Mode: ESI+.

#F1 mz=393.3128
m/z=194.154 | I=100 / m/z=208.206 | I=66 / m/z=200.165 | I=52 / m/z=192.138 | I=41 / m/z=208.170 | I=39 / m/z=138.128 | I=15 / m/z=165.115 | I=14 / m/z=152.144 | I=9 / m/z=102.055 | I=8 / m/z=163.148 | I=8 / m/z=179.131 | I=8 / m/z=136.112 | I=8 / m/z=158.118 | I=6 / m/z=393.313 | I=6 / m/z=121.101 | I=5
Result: Formula candidates: C23H41N2O3+, score 0.25. Small ions: 163.148 C12H19+, 152.144 C10H18N+, 138.128 C9H16N+, 136.112 C9H14N+, 102.055 C4H8NO2+. RT 253 s.

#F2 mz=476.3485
m/z=476.349 | I=100 | id=precursor / m/z=246.185 | I=93 | id=C16H24NO+ / m/z=234.185 | I=59 | id=C15H24NO+ / m/z=86.097 | I=18 | id=C5H12N+ / m/z=331.274 | I=15 | id=C21H35N2O+ / m/z=317.259 | I=15 | id=C20H33N2O+ / m/z=208.206 | I=6 | id=C14H26N+ / m/z=243.170 | I=6 | id=C12H23N2O3+
Result: Best ion formula, uncertain: C27H46N3O4+. RT 254 s.

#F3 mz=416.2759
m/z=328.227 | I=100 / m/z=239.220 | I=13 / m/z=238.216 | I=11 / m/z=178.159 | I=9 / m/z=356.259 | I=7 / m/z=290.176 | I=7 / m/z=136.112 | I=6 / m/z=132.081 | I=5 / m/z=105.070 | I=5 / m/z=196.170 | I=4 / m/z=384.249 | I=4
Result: Small ions: 136.112 C9H14N+, 132.081 C9H10N+. RT 255 s.

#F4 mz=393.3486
m/z=208.206 | I=100 | id=C14H26N+ / m/z=163.148 | I=20 | id=C12H19+ / m/z=152.143 | I=13 | id=C10H18N+ / m/z=86.097 | I=5 | id=C5H12N+ / m/z=121.101 | I=5 | id=C9H13+
Result: Best ion formula, uncertain: C24H45N2O2+. RT 255 s.

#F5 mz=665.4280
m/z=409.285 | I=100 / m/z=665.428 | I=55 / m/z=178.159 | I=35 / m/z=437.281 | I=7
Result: Formula candidates: C36H62N2O7P+, score 0.09. RT 257 s.

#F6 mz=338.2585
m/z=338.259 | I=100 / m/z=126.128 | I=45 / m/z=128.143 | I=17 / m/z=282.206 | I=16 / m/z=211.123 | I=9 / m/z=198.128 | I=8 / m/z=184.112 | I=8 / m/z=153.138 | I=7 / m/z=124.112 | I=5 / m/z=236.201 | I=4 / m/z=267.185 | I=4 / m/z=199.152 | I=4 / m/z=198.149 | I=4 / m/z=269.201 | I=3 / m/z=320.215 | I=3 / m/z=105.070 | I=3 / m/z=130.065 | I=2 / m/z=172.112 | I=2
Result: Small ions: 153.138 C9H17N2+, 130.065 C9H8N+, 128.143 C8H18N+, 126.128 C8H16N+, 124.112 C8H14N+, 105.070 C8H9+. RT 258 s.

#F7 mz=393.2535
m/z=393.254 | I=100 | id=precursor / m/z=208.206 | I=52 | id=C14H26N+ / m/z=163.148 | I=22 | id=C12H19+ / m/z=279.185 | I=6 | id=C19H23N2+ / m/z=86.097 | I=5 | id=C5H12N+ / m/z=121.101 | I=5 | id=C9H13+ / m/z=187.123 | I=5 | id=C12H15N2+ / m/z=152.144 | I=4 | id=C10H18N+ / m/z=323.175 | I=3 | id=C20H23N2O2+ loss of C5H10 / m/z=231.170 | I=3 / m/z=107.086 | I=3 | id=C8H11+ / m/z=337.191 | I=3 | id=C21H25N2O2+ loss of C4H8
Result: C25H33N2O2+; most likely C25H32N2O2 as [M+H]+. No structure assigned. RT 258 s.

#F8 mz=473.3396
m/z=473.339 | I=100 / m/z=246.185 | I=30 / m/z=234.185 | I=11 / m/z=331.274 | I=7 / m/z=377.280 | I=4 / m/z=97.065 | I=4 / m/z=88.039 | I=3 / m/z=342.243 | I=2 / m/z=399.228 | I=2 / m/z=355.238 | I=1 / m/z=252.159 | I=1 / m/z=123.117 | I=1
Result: Formula candidates: C28H45N2O4+, score 0.40. Small ions: 88.039 C3H6NO2+. RT 259 s.

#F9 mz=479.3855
m/z=407.327 | I=100 | id=C24H43N2O3+ loss of C4H8O / m/z=294.242 | I=83 | id=C18H32NO2+ / m/z=136.112 | I=36 | id=C9H14N+ / m/z=178.159 | I=19 | id=C12H20N+ / m/z=248.237 | I=15 | id=C17H30N+ / m/z=179.167 | I=5 / m/z=150.128 | I=5 | id=C10H16N+
Result: Best ion formula, uncertain: C28H51N2O4+. RT 261 s.
Structure candidates for C28H50N2O4 [M+H]+, most likely first: CC1(C)CC(C(=O)OCC2CCC(COC(=O)C3CC(C)(C)NC(C)(C)C3)CC2)CC(C)(C)N1: 35% | CN1C(C)(C)CC(C(=O)OCC2CCC(COC(=O)C3CC(C)(C)N(C)C3(C)C)CC2)C1(C)C: 4% | other: 61%

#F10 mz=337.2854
m/z=198.149 | I=100 | id=C11H20NO2+ / m/z=337.285 | I=76 | id=precursor / m/z=152.144 | I=32 | id=C10H18N+ / m/z=88.039 | I=15 | id=C3H6NO2+ / m/z=144.102 | I=11 | id=C7H14NO2+ / m/z=105.070 | I=10 | id=C8H9+ / m/z=306.242 | I=10 | id=C19H32NO2+ loss of CH5N / m/z=266.248 | I=9 | id=C17H32NO+ loss of C3H5NO / m/z=223.217 | I=5 | id=C14H27N2+ / m/z=106.073 | I=4 / m/z=262.253 | I=4 | id=C18H32N+ loss of C2H5NO2 / m/z=250.180 | I=4 | id=C15H24NO2+ loss of C5H13N
Result: C20H37N2O2+; most likely C20H36N2O2 as [M+H]+. No structure assigned. RT 262 s.

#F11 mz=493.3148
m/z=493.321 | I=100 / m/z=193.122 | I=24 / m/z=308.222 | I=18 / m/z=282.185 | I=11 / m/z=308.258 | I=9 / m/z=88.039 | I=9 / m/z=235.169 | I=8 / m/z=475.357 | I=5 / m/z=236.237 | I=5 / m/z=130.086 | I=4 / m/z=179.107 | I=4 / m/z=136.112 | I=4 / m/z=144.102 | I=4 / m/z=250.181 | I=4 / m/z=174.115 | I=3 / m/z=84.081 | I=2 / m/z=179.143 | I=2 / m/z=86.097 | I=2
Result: Small ions: 136.112 C9H14N+, 130.086 C6H12NO2+, 88.039 C3H6NO2+, 86.097 C5H12N+, 84.081 C5H10N+. RT 262 s.

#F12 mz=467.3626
m/z=467.364 | I=100 | id=precursor / m/z=184.112 | I=78 | id=C13H14N+ / m/z=282.222 | I=51 | id=C20H28N+ / m/z=336.269 | I=42 | id=C24H34N+ / m/z=240.196 | I=26 | id=C14H26NO2+ / m/z=238.159 | I=21 | id=C17H20N+ / m/z=224.144 | I=16 | id=C16H18N+ / m/z=196.112 | I=14 | id=C14H14N+ / m/z=97.101 | I=13 | id=C7H13+ / m/z=254.191 | I=11 | id=C18H24N+ / m/z=294.243 | I=10 | id=C18H32NO2+ / m/z=435.322 | I=10 / m/z=194.190 | I=6 | id=C13H24N+ / m/z=210.128 | I=6 | id=C15H16N+ / m/z=83.086 | I=5 | id=C6H11+ / m/z=421.357 | I=4 | id=C29H45N2+ loss of CH2O2 / m/z=86.097 | I=4 | id=C5H12N+
Result: Best ion formula, uncertain: C30H47N2O2+. RT 263 s.

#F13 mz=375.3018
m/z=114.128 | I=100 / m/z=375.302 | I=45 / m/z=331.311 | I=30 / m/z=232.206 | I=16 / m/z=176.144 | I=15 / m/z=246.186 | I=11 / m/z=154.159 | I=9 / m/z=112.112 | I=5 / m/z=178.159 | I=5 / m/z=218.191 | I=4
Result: Formula candidates: C23H39N2O2+, score 0.37. Mass differences fit CO2 to 331.311. Small ions: 154.159 C10H20N+, 114.128 C7H16N+, 112.112 C7H14N+. RT 264 s.

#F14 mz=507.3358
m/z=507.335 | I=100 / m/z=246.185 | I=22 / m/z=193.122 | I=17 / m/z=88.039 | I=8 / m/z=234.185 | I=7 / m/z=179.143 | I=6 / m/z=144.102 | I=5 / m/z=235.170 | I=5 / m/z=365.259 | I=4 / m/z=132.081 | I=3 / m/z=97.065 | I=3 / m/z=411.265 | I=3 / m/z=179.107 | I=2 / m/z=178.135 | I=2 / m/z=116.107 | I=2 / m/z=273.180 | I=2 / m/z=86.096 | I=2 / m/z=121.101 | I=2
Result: Small ions: 132.081 C9H10N+, 121.101 C9H13+, 88.039 C3H6NO2+, 86.096 C5H12N+. RT 264 s.

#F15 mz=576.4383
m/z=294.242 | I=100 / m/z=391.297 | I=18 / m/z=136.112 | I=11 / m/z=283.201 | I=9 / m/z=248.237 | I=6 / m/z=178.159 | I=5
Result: Formula candidates: C33H58N3O5+, score 0.21. Small ions: 136.112 C9H14N+. RT 264 s.

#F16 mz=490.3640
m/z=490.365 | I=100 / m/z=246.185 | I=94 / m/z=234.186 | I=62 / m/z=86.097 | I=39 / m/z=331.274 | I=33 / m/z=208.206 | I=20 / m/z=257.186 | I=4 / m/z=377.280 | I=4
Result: Formula candidates: C28H48N3O4+, score 0.38. Small ions: 86.097 C5H12N+. Possible markers: 86.097 (leucine or isoleucine immonium). RT 266 s.

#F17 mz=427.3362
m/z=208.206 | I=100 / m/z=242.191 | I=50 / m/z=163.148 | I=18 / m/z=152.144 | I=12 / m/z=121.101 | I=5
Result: Small ions: 163.148 C12H19+, 152.144 C10H18N+. RT 266 s.

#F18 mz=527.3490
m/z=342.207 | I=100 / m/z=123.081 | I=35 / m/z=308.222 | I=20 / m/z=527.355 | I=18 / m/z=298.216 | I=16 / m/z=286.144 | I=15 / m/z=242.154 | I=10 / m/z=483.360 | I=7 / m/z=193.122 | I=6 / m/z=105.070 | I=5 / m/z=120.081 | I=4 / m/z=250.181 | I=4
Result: Formula candidates: C31H47N2O5+, score 0.67. The first would be C31H46N2O5 as [M+H]+. Assuming C31H47N2O5+: assigned ions: 483.360 C30H47N2O3+, 342.207 C21H28NO3+, 308.222 C18H30NO3+, 298.216 C20H28NO+, 286.144 C17H20NO3+, 250.181 C15H24NO2+, 242.154 C16H20NO+, 193.122 C12H17O2+, 123.081 C8H11O+, 120.081 C8H10N+, 105.070 C8H9+. RT 266 s.

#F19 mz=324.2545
m/z=137.096 | I=100 | id=C9H13O+ / m/z=135.117 | I=66 | id=C10H15+ / m/z=107.086 | I=36 | id=C8H11+ / m/z=105.070 | I=27 | id=C8H9+ / m/z=121.101 | I=18 | id=C9H13+ / m/z=175.148 | I=16 | id=C13H19+ / m/z=165.164 | I=16 | id=C12H21+ / m/z=147.117 | I=14 | id=C11H15+ / m/z=132.102 | I=12 | id=C6H14NO2+ / m/z=79.055 | I=11 | id=C6H7+ / m/z=86.097 | I=10 | id=C5H12N+ / m/z=173.154 | I=9 | id=C10H21O2+ / m/z=193.159 | I=8 | id=C13H21O+ / m/z=115.112 | I=6 | id=C7H15O+ / m/z=307.247 | I=5 / m/z=109.101 | I=5 | id=C8H13+ / m/z=250.180 | I=5 | id=C15H24NO2+ loss of C4H10O / m/z=123.117 | I=4 | id=C9H15+
Result: C19H34NO3+; most likely C19H33NO3 as [M+H]+. No structure assigned. RT 268 s.

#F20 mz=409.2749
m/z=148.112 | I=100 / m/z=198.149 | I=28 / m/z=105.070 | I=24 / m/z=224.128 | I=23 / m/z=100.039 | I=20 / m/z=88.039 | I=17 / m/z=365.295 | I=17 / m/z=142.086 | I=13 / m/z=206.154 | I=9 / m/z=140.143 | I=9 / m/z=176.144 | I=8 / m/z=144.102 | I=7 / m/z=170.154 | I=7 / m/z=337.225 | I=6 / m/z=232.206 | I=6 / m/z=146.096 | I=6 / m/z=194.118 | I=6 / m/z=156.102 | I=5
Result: Small ions: 170.154 C10H20NO+, 156.102 C8H14NO2+, 148.112 C10H14N+, 146.096 C10H12N+, 142.086 C7H12NO2+, 140.143 C9H18N+, 105.070 C8H9+, 100.039 C4H6NO2+, 88.039 C3H6NO2+. RT 269 s.

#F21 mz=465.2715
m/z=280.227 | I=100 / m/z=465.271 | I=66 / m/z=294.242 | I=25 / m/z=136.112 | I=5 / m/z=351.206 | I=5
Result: Formula candidates: C23H37N4O6+, score 0.21. Small ions: 136.112 C9H14N+. RT 271 s.

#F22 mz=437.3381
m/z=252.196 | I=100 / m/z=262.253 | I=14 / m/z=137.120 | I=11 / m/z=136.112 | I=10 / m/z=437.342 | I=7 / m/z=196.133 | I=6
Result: Formula candidates: C25H45N2O4+, score 0.86. The first would be C25H44N2O4 as [M+H]+. Assuming C25H45N2O4+: peaks explained: 262.253 C18H32N+, 252.196 C15H26NO2+, 196.133 C11H18NO2+, 136.112 C9H14N+. RT 271 s.

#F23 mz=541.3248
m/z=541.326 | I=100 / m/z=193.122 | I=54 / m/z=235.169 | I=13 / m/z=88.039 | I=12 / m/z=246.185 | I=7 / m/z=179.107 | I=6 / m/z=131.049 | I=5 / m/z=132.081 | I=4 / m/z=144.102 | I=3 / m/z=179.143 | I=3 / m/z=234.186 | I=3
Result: Small ions: 132.081 C9H10N+, 88.039 C3H6NO2+. RT 272 s.

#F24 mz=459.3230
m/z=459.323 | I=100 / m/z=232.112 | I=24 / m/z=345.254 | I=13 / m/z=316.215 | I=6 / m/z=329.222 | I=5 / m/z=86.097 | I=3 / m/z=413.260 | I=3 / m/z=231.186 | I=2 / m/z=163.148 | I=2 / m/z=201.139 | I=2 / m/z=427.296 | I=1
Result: Formula candidates: C27H43N2O4+, score 0.33. Small ions: 163.148 C12H19+, 86.097 C5H12N+. RT 273 s.

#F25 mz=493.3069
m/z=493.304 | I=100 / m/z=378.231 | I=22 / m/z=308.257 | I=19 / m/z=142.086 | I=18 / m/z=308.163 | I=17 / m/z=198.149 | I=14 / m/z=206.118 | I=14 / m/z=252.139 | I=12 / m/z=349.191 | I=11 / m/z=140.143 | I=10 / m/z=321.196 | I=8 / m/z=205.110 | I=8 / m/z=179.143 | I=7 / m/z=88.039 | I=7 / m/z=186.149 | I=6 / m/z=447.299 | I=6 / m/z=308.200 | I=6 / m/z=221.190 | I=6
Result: Formula candidates: C30H41N2O4+, score 0.83. The first would be C30H40N2O4 as [M+H]+. Assuming C30H41N2O4+: fragment formulas: 447.299 C29H39N2O2+, 349.191 C22H25N2O2+, 321.196 C21H25N2O+, 308.257 C19H34NO2+, 308.200 C21H26NO+, 252.139 C17H18NO+, 221.190 C15H25O+, 206.118 C12H16NO2+, 198.149 C11H20NO2+, 186.149 C10H20NO2+, 179.143 C12H19O+, 142.086 C7H12NO2+, 140.143 C9H18N+, 88.039 C3H6NO2+. RT 273 s.

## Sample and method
Organism or sample type: Amycolatopsis
MS platform: Q-Exactive
Study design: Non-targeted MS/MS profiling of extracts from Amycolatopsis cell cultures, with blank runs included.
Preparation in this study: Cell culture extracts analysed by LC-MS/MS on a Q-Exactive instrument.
Method: Q-Exactive LC-MS/MS
Material: cell culture extract
Data set: Amycolatopsis Extracts
